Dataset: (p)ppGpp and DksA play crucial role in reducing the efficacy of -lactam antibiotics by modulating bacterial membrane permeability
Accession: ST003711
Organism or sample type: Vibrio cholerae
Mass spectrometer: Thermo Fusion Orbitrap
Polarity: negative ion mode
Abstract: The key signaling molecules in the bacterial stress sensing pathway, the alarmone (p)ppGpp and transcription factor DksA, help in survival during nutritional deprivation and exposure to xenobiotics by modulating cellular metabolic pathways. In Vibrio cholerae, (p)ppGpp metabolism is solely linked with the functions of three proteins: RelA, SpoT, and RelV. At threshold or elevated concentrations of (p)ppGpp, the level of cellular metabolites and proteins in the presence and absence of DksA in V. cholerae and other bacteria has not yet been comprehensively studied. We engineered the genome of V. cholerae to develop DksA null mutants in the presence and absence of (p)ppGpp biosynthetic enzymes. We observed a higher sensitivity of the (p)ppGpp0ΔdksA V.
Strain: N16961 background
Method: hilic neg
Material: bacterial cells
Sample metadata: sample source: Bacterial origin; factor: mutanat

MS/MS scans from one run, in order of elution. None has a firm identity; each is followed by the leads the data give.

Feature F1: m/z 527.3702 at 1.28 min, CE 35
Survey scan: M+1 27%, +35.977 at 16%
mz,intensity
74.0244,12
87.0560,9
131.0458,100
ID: Tentative composition C28H51N2O7-.
Peak assignments: 74.0244 C2H4NO2-; 87.0560 C3H7N2O-; 131.0458 C4H7N2O3-
Chance of each structure for C28H52N2O7 [M-H]-: CCCCCCCCCC(=O)OC(CCCCCC)CCCCCC(=O)NCC(=O)NC(CO)C(=O)O (9%); CCCCCCCCCCC(=O)OC(CCCCC)CCCCCC(=O)NCC(=O)NC(CO)C(=O)O (7%); CCCCCCCCCCCCC(=O)OC(CCC)CCCCCC(=O)NCC(=O)NC(CO)C(=O)O (4%); CCCCCCCCCCCC(=O)OC(CCCC)CCCCCC(=O)NCC(=O)NC(CO)C(=O)O (4%); something else (76%)

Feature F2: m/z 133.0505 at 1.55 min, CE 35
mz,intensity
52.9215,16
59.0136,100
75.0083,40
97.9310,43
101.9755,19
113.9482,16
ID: Tentative composition C5H9O4-. The spectrum may be mixed.
Peak assignments: 59.0136 C2H3O2- loss of C3H6O2; 75.0083 C2H3O3- loss of C3H6O

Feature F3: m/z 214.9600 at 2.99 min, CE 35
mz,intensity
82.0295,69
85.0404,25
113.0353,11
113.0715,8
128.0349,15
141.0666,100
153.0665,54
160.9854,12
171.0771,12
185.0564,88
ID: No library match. No confident formula. The spectrum may be mixed.

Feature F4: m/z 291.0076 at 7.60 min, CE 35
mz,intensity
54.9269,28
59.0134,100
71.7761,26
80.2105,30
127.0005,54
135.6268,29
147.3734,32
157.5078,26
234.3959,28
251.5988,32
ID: Tentative composition C7H14Cl2N2O4P-. Some main peaks are unassigned, so the spectrum may be mixed.

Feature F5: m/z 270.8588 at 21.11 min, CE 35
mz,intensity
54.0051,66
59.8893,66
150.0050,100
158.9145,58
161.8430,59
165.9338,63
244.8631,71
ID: Reads as inorganic or metal-containing ion.
